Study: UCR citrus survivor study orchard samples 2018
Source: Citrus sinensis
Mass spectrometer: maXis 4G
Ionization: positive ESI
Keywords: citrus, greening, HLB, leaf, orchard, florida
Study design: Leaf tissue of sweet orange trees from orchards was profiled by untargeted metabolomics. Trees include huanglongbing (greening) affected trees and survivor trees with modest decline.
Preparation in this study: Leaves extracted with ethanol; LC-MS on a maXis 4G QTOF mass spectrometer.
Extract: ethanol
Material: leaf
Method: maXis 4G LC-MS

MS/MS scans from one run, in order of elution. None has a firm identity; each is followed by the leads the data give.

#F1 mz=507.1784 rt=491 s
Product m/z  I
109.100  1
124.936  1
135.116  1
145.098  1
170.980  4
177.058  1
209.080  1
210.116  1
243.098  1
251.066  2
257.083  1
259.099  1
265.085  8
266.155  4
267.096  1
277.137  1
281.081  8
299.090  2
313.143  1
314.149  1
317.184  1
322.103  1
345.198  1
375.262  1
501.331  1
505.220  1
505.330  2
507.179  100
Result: Best ion formula, uncertain: C30H28NaO6+. This scan alone may not settle the call.

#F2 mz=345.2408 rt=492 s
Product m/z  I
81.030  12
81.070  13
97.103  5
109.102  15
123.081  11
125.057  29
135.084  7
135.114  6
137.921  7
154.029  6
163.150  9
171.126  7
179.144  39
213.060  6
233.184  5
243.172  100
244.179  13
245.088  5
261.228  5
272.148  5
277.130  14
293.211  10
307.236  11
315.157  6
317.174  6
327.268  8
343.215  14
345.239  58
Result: Best ion formula, uncertain: C20H34NaO3+. Confidence 0.61.
Peak formulas, by exact mass: 81.070: C6H9+; 109.102: C8H13+; 123.081: C8H11O+; 125.057: C5H10NaO2+; 179.144: C12H19O+; 243.172: C15H24NaO+; 293.211: C18H29O3+ loss of C2H5Na; 345.239: C20H34NaO3+ (precursor)

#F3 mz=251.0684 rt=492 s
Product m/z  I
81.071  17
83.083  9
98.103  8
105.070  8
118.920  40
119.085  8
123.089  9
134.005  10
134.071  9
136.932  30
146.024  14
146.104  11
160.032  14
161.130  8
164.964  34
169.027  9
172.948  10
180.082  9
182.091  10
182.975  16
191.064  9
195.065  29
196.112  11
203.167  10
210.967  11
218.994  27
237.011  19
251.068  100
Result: Composition C14H12NaO3+; not identified further. This ion alone may not settle the call. Much of the strong signal is not assigned to this ion.

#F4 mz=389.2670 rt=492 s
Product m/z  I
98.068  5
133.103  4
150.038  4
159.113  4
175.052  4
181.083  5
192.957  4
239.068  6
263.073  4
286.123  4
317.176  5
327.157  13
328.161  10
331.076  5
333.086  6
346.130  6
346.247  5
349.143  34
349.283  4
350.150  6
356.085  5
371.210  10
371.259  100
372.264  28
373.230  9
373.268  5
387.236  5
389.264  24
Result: Best ion formula, uncertain: C22H38NaO4+. This scan alone may not settle the call.

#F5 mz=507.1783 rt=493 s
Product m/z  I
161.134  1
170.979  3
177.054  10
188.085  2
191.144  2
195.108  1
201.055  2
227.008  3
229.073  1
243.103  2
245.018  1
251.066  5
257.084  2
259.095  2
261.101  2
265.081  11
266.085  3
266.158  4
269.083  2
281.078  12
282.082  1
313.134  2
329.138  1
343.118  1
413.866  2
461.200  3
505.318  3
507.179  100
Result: Best ion formula, uncertain: C30H28NaO6+. This scan alone may not settle the call.

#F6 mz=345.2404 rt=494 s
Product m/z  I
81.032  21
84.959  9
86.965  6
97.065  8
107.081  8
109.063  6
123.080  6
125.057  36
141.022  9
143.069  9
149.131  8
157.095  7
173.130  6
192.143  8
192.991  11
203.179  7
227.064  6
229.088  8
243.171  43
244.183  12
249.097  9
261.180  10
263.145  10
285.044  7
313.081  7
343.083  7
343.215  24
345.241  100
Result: Best ion formula, uncertain: C20H34NaO3+.

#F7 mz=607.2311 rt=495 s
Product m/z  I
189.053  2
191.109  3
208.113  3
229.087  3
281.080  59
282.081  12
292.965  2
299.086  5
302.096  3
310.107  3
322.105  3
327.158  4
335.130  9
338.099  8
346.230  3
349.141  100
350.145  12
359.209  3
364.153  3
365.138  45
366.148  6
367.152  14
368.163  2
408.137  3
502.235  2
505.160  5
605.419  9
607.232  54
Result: Best ion formula, uncertain: C35H36NaO8+. Confidence 0.53.
Peak formulas, by exact mass: 327.158: C20H23O4+; 349.141: C20H22NaO4+; 365.138: C22H21O5+; 367.152: C20H24NaO5+; 607.232: C35H36NaO8+ (precursor)

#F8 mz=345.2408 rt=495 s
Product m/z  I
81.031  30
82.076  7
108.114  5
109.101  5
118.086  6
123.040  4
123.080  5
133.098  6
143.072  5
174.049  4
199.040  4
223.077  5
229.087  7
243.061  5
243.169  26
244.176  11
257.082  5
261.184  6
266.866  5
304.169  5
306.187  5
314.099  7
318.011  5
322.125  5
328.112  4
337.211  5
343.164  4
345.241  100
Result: Best ion formula, uncertain: C20H34NaO3+. This scan alone may not settle the call.

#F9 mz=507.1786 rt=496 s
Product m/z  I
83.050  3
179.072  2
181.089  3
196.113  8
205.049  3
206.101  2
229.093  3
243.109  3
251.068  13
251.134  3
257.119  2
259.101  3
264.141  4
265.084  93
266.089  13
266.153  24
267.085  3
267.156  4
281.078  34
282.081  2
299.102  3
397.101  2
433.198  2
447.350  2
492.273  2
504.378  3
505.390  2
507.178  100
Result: Best ion formula, uncertain: C30H28NaO6+. Confidence 0.86.
Peak formulas, by exact mass: 251.068: C14H12NaO3+; 265.084: C15H14NaO3+; 281.078: C15H14NaO4+; 507.178: C30H28NaO6+ (precursor)

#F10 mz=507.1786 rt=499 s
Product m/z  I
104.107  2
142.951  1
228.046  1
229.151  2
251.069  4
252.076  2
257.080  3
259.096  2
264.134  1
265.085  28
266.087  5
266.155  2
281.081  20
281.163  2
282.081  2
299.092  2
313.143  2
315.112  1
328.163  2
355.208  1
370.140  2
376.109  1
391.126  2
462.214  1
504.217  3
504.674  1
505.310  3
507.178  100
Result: Best ion formula, uncertain: C30H28NaO6+. This scan alone may not settle the call. Confidence 0.84.
Peak formulas, by exact mass: 251.069: C14H12NaO3+; 257.080: C15H13O4+; 265.085: C17H13O3+; 281.081: C17H13O4+; 299.092: C17H15O5+; 313.143: C19H21O4+; 507.178: C30H28NaO6+ (precursor)

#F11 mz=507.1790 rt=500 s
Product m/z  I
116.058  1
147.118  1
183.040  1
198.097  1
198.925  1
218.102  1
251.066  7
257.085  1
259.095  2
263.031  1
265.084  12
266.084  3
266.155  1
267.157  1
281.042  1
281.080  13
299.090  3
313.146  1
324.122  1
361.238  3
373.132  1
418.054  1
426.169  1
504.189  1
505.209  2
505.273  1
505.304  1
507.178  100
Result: Best ion formula, uncertain: C30H28NaO6+. This scan alone may not settle the call.

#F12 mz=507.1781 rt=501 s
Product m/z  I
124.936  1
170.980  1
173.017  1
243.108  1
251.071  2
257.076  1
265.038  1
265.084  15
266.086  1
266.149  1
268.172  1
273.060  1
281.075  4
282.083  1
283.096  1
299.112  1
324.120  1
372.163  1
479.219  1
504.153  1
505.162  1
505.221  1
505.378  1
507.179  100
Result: Best ion formula, uncertain: C30H28NaO6+. This scan alone may not settle the call. Confidence 0.84.
Peak formulas, by exact mass: 251.071: C16H11O3+; 265.084: C15H14NaO3+; 507.179: C30H28NaO6+ (precursor)

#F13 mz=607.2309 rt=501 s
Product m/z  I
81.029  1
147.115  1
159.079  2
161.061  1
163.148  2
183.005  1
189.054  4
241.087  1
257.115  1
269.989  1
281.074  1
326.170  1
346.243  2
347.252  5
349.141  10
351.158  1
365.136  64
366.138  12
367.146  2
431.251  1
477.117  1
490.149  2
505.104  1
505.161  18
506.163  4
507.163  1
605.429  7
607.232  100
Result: Best ion formula, uncertain: C35H36NaO8+. Confidence 0.68.
Peak formulas, by exact mass: 189.054: C11H9O3+; 349.141: C20H22NaO4+; 365.136: C20H22NaO5+; 505.161: C30H26NaO6+; 607.232: C35H36NaO8+ (precursor)

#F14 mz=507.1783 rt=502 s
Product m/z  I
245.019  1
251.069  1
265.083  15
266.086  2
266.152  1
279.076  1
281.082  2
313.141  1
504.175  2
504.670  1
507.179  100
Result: Best ion formula, uncertain: C30H28NaO6+. Confidence 0.86.
Peak formulas, by exact mass: 251.069: C14H12NaO3+; 265.083: C15H14NaO3+; 281.082: C17H13O4+; 507.179: C30H28NaO6+ (precursor)

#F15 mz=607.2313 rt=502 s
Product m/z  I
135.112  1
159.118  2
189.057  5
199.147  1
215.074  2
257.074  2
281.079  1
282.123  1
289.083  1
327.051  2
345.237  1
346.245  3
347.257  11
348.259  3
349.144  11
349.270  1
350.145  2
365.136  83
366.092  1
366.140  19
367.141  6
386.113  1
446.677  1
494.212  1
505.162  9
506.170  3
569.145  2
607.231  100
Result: Best ion formula, uncertain: C35H36NaO8+. Confidence 0.68.
Peak formulas, by exact mass: 349.144: C22H21O4+; 365.136: C20H22NaO5+; 505.162: C30H26NaO6+; 607.231: C35H36NaO8+ (precursor)

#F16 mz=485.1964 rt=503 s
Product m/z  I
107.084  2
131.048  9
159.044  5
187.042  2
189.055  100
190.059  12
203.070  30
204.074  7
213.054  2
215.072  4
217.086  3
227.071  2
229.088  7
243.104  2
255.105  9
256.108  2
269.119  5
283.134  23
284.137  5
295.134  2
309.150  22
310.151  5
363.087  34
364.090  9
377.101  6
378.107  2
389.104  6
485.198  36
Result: Likely formula C30H28O6 ([M+H]+, ion C30H29O6+). Class: Coumarins and derivatives. Confidence 0.89.
Peak formulas, by exact mass: 131.048: C9H7O+; 159.044: C10H7O2+; 189.055: C11H9O3+; 203.070: C12H11O3+; 283.134: C18H19O3+; 309.150: C20H21O3+; 363.087: C21H15O6+; 377.101: C22H17O6+; 485.198: C30H29O6+ (precursor)

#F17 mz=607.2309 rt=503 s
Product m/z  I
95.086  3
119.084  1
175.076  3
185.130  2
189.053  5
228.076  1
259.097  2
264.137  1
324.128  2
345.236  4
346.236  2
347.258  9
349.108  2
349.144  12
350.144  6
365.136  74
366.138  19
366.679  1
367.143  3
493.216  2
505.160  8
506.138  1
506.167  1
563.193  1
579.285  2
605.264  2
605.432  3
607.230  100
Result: Best ion formula, uncertain: C35H36NaO8+. Confidence 0.68.
Peak formulas, by exact mass: 189.053: C9H10NaO3+; 349.144: C22H21O4+; 365.136: C20H22NaO5+; 607.230: C35H36NaO8+ (precursor)

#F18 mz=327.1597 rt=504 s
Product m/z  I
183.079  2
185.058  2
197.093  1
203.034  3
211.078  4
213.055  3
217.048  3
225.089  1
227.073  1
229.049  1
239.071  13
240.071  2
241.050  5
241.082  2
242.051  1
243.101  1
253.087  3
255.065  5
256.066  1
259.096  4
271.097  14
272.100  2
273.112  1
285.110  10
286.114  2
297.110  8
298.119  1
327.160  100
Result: Likely formula C20H22O4 ([M+H]+, ion C20H23O4+). This scan alone may not settle the call. Confidence 0.84.
Ranked candidates for C20H22O4 [M+H]+: Dentatin, C=CC(C)(C)c1c2c(c(OC)c3ccc(=O)oc13)C=CC(C)(C)O2: 0.29; C=CC(C)(C)c1c(OC)c2c(c3ccc(=O)oc13)OC(C)(C)C=C2: 0.08; other: 0.63
Peak formulas, by exact mass: 203.034: C11H7O4+; 213.055: C13H9O3+; 239.071: C15H11O3+ loss of C5H12O; 241.050: C14H9O4+ loss of C6H14; 243.101: C15H15O3+ loss of C5H8O; 255.065: C15H11O4+ loss of C5H12; 259.096: C15H15O4+ loss of C5H8; 271.097: C16H15O4+ loss of C4H8; 273.112: C16H17O4+ loss of C4H6; 327.160: C20H23O4+ (precursor)

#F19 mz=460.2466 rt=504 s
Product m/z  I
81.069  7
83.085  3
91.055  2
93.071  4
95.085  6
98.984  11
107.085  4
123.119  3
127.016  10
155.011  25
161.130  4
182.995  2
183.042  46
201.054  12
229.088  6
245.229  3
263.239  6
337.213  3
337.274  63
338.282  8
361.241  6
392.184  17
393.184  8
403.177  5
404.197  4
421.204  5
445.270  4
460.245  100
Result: Best ion formula, uncertain: C27H35NNaO4+. This ion alone may not settle the call. Confidence 0.69.
Peak formulas, by exact mass: 81.069: C6H9+; 83.085: C6H11+; 95.085: C7H11+; 107.085: C8H11+; 127.016: C7H4NaO+; 183.042: C10H8NaO2+; 201.054: C12H9O3+; 392.184: C22H27NNaO4+ loss of C5H8; 460.245: C27H35NNaO4+ (precursor)
